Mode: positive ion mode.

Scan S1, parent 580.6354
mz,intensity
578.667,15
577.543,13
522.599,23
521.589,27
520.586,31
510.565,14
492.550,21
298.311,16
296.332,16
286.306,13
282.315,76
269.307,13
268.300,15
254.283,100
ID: Ion formula probably C39H82NO+. Class: Organonitrogen compounds. Elutes at 772 s.
Assigned peaks: 254.283 C17H36N+; 268.300 C18H38N+; 282.315 C19H40N+; 296.332 C20H42N+; 298.311 C19H40NO+; 492.550 C34H70N+ loss of C5H12O

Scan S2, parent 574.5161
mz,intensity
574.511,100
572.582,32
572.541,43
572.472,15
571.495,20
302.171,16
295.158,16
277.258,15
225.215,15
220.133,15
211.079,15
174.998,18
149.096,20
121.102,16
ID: Ion formula probably C35H69NNaO3+. Another ion of the same compound would help confirm this. Elutes at 712 s.

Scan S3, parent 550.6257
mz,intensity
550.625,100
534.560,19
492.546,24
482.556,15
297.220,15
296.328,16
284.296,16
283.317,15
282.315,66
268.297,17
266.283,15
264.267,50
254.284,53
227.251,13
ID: Ion formula probably C38H80N+. Elutes at 761 s.

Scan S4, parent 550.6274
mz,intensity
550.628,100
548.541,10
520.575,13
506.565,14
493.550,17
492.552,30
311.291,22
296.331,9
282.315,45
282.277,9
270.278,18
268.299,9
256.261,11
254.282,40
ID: Ion formula probably C38H80N+. A better scan would help confirm this. Elutes at 673 s.

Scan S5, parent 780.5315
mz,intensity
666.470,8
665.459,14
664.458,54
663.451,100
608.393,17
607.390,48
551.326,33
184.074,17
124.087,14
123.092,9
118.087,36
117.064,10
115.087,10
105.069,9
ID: Low-mass fragments fit 123.092 C7H11N2+, 118.087 C5H12NO2+, 115.087 C5H11N2O+, 105.069 C8H9+. Elutes at 686 s.

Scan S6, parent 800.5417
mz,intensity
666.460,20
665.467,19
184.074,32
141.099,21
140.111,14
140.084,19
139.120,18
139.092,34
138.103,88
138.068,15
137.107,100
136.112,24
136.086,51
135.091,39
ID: Low-mass fragments fit 137.107 C8H13N2+, 136.112 C9H14N+, 135.091 C8H11N2+. Elutes at 690 s.

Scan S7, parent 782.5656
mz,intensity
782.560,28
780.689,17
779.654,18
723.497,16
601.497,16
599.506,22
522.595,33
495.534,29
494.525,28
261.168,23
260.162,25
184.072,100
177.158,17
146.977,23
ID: Ion C44H81NO8P+, likely [M+H]+ of C44H80NO8P; structure open. Class: Glycerophospholipids. Elutes at 745 s.
Assigned peaks: 184.072 C5H15NO4P+; 260.162 C16H22NO2+; 261.168 C13H25O5+; 494.525 C33H68NO+; 522.595 C36H76N+; 723.497 C41H72O8P+ loss of C3H9N; 782.560 C44H81NO8P+ (precursor)

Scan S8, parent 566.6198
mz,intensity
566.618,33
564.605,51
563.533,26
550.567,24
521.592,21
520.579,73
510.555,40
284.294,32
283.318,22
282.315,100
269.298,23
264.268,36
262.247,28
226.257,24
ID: Ion formula probably C38H80NO+. Much of the strong signal is not assigned to this ion. Elutes at 694 s.

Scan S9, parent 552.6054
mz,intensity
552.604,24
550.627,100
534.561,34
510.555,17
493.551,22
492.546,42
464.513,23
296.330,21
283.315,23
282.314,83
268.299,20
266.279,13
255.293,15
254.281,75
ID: Ion formula probably C37H78NO+. A better scan would help confirm this. Much of the strong signal is not assigned to this ion. Elutes at 758 s.

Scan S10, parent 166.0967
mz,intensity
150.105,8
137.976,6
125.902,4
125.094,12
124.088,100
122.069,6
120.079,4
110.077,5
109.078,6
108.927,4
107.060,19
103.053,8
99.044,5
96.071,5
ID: Ion formula probably C8H12N3O+. A better scan would help confirm this. Elutes at 729 s.

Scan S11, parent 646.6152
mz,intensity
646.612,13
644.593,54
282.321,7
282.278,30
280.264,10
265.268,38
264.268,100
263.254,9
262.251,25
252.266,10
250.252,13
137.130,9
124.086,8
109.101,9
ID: Low-mass fragments fit 109.101 C8H13+. Elutes at 673 s.

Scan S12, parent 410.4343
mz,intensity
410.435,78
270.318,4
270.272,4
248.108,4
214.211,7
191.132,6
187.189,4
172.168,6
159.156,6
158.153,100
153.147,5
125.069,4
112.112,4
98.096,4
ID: Ion formula probably C27H56NO+. A better scan would help confirm this. Elutes at 720 s.
Assigned peaks: 98.096 C6H12N+; 158.153 C9H20NO+; 172.168 C10H22NO+; 410.435 C27H56NO+ (precursor)

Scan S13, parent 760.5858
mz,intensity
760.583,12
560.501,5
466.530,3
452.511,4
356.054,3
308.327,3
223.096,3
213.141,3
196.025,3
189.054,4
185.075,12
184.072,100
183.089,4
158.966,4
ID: Tentatively the lipid PC 34:1 (C42H82NO8P, [M+H]+). A better scan would help confirm this. Elutes at 680 s.
Assigned peaks: 184.072 C5H15NO4P+; 560.501 C36H66NO3+; 760.583 C42H83NO8P+ (precursor)

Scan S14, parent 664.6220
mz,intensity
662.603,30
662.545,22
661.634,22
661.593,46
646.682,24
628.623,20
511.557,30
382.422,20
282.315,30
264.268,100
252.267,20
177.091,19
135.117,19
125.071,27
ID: Ion formula probably C42H82NO4+. A better scan would help confirm this. Elutes at 742 s.

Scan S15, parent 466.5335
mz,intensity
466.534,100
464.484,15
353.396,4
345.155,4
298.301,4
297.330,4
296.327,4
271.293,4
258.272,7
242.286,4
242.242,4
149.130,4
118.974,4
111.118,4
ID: Ion formula probably C32H68N+. A better scan would help confirm this. Elutes at 760 s.

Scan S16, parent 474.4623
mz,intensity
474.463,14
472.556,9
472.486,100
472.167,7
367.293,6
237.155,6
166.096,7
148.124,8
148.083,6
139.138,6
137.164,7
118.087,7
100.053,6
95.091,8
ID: Low-mass fragments fit 166.096 C8H12N3O+, 118.087 C5H12NO2+. Elutes at 747 s.

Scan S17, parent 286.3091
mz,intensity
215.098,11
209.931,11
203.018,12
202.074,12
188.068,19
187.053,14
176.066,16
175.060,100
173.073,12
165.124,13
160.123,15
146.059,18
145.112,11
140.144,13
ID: Ion formula probably C18H40NO+. Much of the strong signal is not assigned to this ion. Elutes at 747 s.

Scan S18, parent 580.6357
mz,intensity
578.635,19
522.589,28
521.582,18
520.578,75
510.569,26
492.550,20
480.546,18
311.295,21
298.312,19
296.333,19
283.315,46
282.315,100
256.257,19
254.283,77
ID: Ion formula probably C39H82NO+. Elutes at 740 s.

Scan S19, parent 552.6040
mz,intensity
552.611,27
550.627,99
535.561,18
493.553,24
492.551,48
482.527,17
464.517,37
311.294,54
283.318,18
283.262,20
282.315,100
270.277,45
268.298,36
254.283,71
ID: Ion formula probably C37H78NO+. Elutes at 683 s.
Assigned peaks: 254.283 C17H36N+; 268.298 C18H38N+; 270.277 C17H36NO+; 282.315 C19H40N+; 464.517 C32H66N+ loss of C5H12O; 482.527 C32H68NO+ loss of C5H10; 492.551 C34H70N+ loss of C3H8O; 552.611 C37H78NO+ (precursor)

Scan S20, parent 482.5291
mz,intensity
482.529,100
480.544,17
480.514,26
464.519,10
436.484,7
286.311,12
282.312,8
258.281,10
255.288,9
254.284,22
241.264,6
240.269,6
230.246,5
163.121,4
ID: Mass differences fit H2O to 464.519. Elutes at 683 s.

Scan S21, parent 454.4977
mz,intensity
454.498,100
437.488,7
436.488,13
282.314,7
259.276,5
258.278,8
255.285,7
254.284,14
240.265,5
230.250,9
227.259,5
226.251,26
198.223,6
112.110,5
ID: Ion formula probably C30H64NO+. A better scan would help confirm this. Elutes at 726 s.

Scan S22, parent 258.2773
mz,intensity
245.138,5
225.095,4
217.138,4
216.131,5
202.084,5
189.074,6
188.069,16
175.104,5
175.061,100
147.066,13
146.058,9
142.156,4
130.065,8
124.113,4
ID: Ion formula probably C16H36NO+. A better scan would help confirm this. Much of the strong signal is not assigned to this ion. Elutes at 687 s.

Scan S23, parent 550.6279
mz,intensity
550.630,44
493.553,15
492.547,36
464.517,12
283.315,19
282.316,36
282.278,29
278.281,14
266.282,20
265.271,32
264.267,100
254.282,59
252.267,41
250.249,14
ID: Ion formula probably C38H80N+. A better scan would help confirm this. Elutes at 715 s.

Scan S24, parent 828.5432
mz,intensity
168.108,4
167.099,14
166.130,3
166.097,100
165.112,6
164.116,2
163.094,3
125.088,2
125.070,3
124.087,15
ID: Tentatively the lipid PC 38:6 (C46H80NO8P, [M+Na]+). Another ion of the same compound would help confirm this. Elutes at 687 s.
Assigned peaks: 165.112 C7H17O4+; 166.097 C10H14O2+•

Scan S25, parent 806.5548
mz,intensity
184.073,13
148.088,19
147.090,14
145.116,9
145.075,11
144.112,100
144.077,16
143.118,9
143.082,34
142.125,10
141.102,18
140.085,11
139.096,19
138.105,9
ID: Low-mass fragments fit 145.075 C9H9N2+. Elutes at 690 s.

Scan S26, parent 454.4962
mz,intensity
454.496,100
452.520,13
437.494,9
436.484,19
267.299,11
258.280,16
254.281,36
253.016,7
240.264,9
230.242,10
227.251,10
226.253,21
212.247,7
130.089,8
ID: Ion formula probably C30H64NO+. Elutes at 694 s.

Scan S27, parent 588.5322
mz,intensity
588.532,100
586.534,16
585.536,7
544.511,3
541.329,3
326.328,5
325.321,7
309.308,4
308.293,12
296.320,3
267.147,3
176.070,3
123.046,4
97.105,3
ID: Ion formula probably C36H71NNaO3+. Another ion of the same compound would help confirm this. Elutes at 760 s.

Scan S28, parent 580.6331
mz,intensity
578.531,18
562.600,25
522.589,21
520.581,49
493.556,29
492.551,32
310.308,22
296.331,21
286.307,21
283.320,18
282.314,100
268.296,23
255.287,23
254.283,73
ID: Ion formula probably C39H82NO+. A better scan would help confirm this. Elutes at 677 s.

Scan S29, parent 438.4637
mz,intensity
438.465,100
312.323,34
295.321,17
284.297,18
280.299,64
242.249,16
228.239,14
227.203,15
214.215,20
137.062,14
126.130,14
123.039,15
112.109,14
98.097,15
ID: Ion formula probably C29H60NO+. Elutes at 706 s.

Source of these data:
Sample origin: Homo sapiens
MS platform: maXis
Material: cystic fibrosis sputum
Treatment: culture in medium at set pH
Dose: pH 6
Clinical group: cystic fibrosis
Project: WinCF pH Experiment Dec 2015
Tags: Cystic Fibrosis
Repository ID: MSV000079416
